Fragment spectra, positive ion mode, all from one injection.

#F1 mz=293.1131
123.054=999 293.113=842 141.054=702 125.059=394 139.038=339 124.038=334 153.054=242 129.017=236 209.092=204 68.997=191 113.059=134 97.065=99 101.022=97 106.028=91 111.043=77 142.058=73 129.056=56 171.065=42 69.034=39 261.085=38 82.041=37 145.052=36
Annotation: Best ion formula, uncertain: C14H17N2O5+. Observed at 0.2 min.
Peaks: m/z 293.113 C14H17N2O5+ (precursor); m/z 171.065 C8H11O4+; m/z 153.054 C8H9O3+; m/z 141.054 C7H9O3+; m/z 139.038 C7H7O3+; m/z 129.017 C5H5O4+; m/z 125.059 C7H9O2+; m/z 124.038 C6H6NO2+; m/z 113.059 C6H9O2+; m/z 111.043 C6H7O2+; m/z 106.028 C6H4NO+; m/z 101.022 C4H5O3+; m/z 97.065 C6H9O+; m/z 68.997 C3HO2+

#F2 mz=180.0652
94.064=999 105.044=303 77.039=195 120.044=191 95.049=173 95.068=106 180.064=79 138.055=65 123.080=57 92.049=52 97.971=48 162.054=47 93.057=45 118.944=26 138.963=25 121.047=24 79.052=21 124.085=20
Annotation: Likely 4-Acetamidobenzoic acid, CC(=O)Nc1ccc(C(=O)O)cc1 (C9H9NO3, [M+H]+). Class: Benzene and substituted derivatives. Observed at 2.1 min.
Ranked candidates for C9H9NO3 [M+H]+: 0.83 4-Acetamidobenzoic acid, CC(=O)Nc1ccc(C(=O)O)cc1; 0.17 not listed
Peaks: m/z 180.064 C9H10NO3+ (precursor); m/z 162.054 C9H8NO2+ (H2O lost); m/z 138.055 C7H8NO2+ (C2H2O lost); m/z 120.044 C7H6NO+ (C2H4O2 lost); m/z 95.049 C6H7O+ (C3H3NO2 lost); m/z 94.064 C6H8N+ (C3H2O3 lost); m/z 92.049 C6H6N+ (C3H4O3 lost); m/z 77.039 C6H5+ phenyl

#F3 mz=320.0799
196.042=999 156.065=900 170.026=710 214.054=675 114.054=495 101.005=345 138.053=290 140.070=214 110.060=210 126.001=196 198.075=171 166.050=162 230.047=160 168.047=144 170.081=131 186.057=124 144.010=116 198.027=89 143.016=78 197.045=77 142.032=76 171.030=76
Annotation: C12H18NO7S+; most likely C12H17NO7S as [M+H]+. No structure assigned. Class: Carboxylic acids and derivatives. Observed at 2.5 min.
Ranked candidates for C12H17NO7S [M+H]+: 0.49 Violaceimide A, COC(=O)C(CSCC(O)C(=O)O)N1C(=O)CC(C)C1=O; 0.51 not listed
Peaks: m/z 230.047 C9H12NO4S+ (C3H6O3 lost); m/z 214.054 C9H12NO3S+; m/z 198.075 C9H12NO4+; m/z 196.042 C9H10NO2S+; m/z 186.057 C8H12NO2S+; m/z 170.081 C8H12NO3+; m/z 170.026 C7H8NO2S+; m/z 168.047 C8H10NOS+; m/z 166.050 C8H8NO3+; m/z 156.065 C7H10NO3+; m/z 144.010 C5H6NO2S+; m/z 143.016 C6H7O2S+; m/z 142.032 C6H8NOS+; m/z 140.070 C7H10NO2+; m/z 138.053 C7H8NO2+; m/z 126.001 C5H4NOS+; m/z 114.054 C5H8NO2+; m/z 110.060 C6H8NO+; m/z 101.005 C4H5OS+

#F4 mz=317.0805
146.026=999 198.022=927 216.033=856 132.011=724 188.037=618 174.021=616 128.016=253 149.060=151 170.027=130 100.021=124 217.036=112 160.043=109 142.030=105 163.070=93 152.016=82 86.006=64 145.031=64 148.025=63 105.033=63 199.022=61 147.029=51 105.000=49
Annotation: C12H17N2O6S+; most likely C12H16N2O6S as [M+H]+. No structure assigned. Observed at 2.7 min.
Peaks: m/z 216.033 C8H10NO4S+; m/z 198.022 C8H8NO3S+; m/z 188.037 C7H10NO3S+; m/z 174.021 C6H8NO3S+; m/z 170.027 C7H8NO2S+; m/z 163.070 C5H11N2O4+; m/z 160.043 C6H10NO2S+; m/z 152.016 C7H6NOS+; m/z 149.060 C9H9O2+; m/z 148.025 C4H6NO5+; m/z 146.026 C5H8NO2S+; m/z 145.031 C6H9O2S+; m/z 132.011 C4H6NO2S+; m/z 128.016 C5H6NOS+; m/z 105.033 C7H5O+; m/z 105.000 C3H5O2S+; m/z 100.021 C4H6NS+; m/z 86.006 C3H4NS+

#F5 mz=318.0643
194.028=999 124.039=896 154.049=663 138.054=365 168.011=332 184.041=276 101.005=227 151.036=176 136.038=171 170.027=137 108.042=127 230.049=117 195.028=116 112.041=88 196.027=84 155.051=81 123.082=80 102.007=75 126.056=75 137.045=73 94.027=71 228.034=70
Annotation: Best ion formula, uncertain: C12H16NO7S+. Observed at 2.8 min.
Peaks: m/z 230.049 C9H12NO4S+ (C3H4O3 lost); m/z 196.027 C5H10NO5S+; m/z 184.041 C8H10NO2S+; m/z 170.027 C7H8NO2S+; m/z 168.011 C7H6NO2S+; m/z 154.049 C7H8NO3+; m/z 138.054 C7H8NO2+; m/z 136.038 C7H6NO2+; m/z 124.039 C6H6NO2+; m/z 101.005 C4H5OS+

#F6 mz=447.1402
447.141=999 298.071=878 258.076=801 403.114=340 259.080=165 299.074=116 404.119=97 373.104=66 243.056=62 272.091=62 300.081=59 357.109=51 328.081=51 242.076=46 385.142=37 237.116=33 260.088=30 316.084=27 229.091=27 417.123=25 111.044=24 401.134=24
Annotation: Ranked ion formulas (unconfirmed): C21H23N2O9+ (92% of fragment height); C22H27N2O4S2+ (97% of fragment height). The first would be C21H22N2O9 as [M+H]+. Assuming C21H23N2O9+: assigned ions: 403.114 C19H19N2O8+, 373.104 C18H17N2O7+, 357.109 C18H17N2O6+, 328.081 C17H14NO6+, 298.071 C16H12NO5+, 272.091 C15H14NO4+, 258.076 C14H12NO4+. Observed at 3.3 min.

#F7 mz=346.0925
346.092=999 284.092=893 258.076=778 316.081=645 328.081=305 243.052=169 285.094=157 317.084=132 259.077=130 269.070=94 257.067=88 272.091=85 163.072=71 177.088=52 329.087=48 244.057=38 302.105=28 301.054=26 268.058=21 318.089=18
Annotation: Best ion formula, uncertain: C17H16NO7+. Observed at 3.3 min.
Peaks: m/z 346.092 C17H16NO7+ (precursor); m/z 328.081 C17H14NO6+ (H2O lost); m/z 316.081 C16H14NO6+ (CH2O lost); m/z 284.092 C16H14NO4+ (CH2O3 lost); m/z 272.091 C15H14NO4+ (C2H2O3 lost); m/z 258.076 C14H12NO4+ (C3H4O3 lost)

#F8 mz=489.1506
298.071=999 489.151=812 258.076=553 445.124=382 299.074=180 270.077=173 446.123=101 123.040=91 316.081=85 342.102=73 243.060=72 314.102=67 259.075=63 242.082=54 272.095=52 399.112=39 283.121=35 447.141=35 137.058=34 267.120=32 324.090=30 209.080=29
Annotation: Ranked ion formulas (unconfirmed): C23H25N2O10+ (95% of fragment height); C24H29N2O5S2+ (100% of fragment height). The first would be C23H24N2O10 as [M+H]+. Assuming C23H25N2O10+: fragments: 445.124 C21H21N2O9+, 316.081 C16H14NO6+, 314.102 C17H16NO5+, 298.071 C16H12NO5+, 270.077 C15H12NO4+, 258.076 C14H12NO4+, 243.060 C9H11N2O6+, 242.082 C14H12NO3+. Observed at 3.3 min.

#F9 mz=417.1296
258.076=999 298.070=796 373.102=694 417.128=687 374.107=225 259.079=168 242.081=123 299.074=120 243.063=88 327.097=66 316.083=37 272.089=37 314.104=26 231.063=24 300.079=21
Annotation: Ranked ion formulas (unconfirmed): C20H21N2O8+ (91% of fragment height). The first would be C20H20N2O8 as [M+H]+. Assuming C20H21N2O8+: assigned ions: 373.102 C18H17N2O7+, 327.097 C17H15N2O5+, 298.070 C16H12NO5+, 258.076 C14H12NO4+, 243.063 C14H11O4+, 242.081 C14H12NO3+. Observed at 3.4 min.

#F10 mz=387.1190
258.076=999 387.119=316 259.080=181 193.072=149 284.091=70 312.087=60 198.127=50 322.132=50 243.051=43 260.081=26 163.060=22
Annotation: Losses from the precursor: C5H7NO3 to 258.076. Ranked ion formulas (unconfirmed): C19H19N2O7+ (98% of fragment height). Observed at 3.5 min.

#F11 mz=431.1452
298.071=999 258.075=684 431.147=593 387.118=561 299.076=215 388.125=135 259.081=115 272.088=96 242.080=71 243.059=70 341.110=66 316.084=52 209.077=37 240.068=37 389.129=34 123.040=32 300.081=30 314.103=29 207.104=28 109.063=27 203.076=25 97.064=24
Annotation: Ranked ion formulas (unconfirmed): C21H23N2O8+ (94% of fragment height). Observed at 3.6 min.

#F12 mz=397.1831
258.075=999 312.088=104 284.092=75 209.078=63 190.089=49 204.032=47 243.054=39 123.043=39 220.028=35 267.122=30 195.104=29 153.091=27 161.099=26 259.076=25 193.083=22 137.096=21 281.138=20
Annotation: Best ion formula, uncertain: C20H29O8+. A better scan would help confirm this. Observed at 3.6 min.

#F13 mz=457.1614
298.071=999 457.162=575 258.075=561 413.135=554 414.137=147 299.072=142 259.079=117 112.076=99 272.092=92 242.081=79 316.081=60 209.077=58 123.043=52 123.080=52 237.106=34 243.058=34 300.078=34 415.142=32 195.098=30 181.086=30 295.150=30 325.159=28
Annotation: Ranked ion formulas (unconfirmed): C23H25N2O8+ (95% of fragment height). Observed at 3.7 min.

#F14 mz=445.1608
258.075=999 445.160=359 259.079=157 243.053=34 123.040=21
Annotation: Ion formula C25H26NaO6+; adduct and structure open. Another ion of the same compound would help confirm this. Some main peaks are unassigned, so the spectrum may be mixed. Observed at 3.8 min.

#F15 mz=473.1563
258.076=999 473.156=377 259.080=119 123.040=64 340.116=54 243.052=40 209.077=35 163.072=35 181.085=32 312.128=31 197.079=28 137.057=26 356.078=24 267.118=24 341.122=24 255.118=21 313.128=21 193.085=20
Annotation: Ranked ion formulas (unconfirmed): C23H25N2O9+ (93% of fragment height). Observed at 3.8 min.

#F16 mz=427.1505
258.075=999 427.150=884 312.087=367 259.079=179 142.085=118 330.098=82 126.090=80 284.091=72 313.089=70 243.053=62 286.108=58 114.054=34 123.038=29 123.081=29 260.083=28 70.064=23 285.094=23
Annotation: Best ion formula, uncertain: C22H23N2O7+. Observed at 3.8 min.
Peaks: m/z 427.150 C22H23N2O7+ (precursor); m/z 330.098 C17H16NO6+ (C5H7NO lost); m/z 312.087 C17H14NO5+; m/z 284.091 C16H14NO4+; m/z 258.075 C14H12NO4+; m/z 142.085 C7H12NO2+; m/z 126.090 C7H12NO+

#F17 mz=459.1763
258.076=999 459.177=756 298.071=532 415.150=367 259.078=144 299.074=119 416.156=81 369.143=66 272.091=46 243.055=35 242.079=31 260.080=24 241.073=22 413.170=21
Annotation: Best ion formula, uncertain: C23H27N2O8+. Observed at 3.9 min.
Peaks: m/z 459.177 C23H27N2O8+ (precursor); m/z 415.150 C21H23N2O7+ (C2H4O lost); m/z 369.143 C20H21N2O5+ (C3H6O3 lost); m/z 298.071 C16H12NO5+; m/z 272.091 C15H14NO4+; m/z 258.076 C14H12NO4+

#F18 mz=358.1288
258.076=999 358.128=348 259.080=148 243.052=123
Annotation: Ranked ion formulas (unconfirmed): C14H25NNaO6S+ (100% of fragment height). Observed at 3.9 min.

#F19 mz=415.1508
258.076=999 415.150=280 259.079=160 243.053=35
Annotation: Best ion formula, uncertain: C21H23N2O7+. Observed at 3.9 min.
Peaks: m/z 415.150 C21H23N2O7+ (precursor); m/z 258.076 C14H12NO4+

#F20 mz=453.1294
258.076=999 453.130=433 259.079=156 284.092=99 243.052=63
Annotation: Ranked ion formulas (unconfirmed): C23H21N2O8+ (100% of fragment height). Observed at 4.0 min.

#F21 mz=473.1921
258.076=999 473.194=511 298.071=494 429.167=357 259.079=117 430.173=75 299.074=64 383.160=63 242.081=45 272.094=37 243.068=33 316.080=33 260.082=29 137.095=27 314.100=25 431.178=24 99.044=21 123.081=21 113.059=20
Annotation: Ranked ion formulas (unconfirmed): C24H29N2O8+ (94% of fragment height). Observed at 4.1 min.

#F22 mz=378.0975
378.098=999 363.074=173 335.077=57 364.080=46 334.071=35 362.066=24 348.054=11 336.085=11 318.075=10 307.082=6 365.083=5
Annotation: Ranked ion formulas (unconfirmed): C21H16NO6+ (89% of fragment height). Assuming C21H16NO6+: fragment formulas: 362.066 C20H12NO6+, 336.085 C19H14NO5+, 334.071 C19H12NO5+, 318.075 C19H12NO4+. Observed at 4.1 min.

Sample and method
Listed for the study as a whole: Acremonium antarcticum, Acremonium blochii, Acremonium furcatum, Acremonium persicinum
Mass spectrometer: impact HD
Preparation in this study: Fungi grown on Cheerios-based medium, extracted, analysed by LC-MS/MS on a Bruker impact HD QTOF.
Sample: method: LC-MS/MS, Bruker impact HD; medium: Cheerios-based medium
Data set: Metabolomic fungi samples grown on a Cheerios-based medium
Accession: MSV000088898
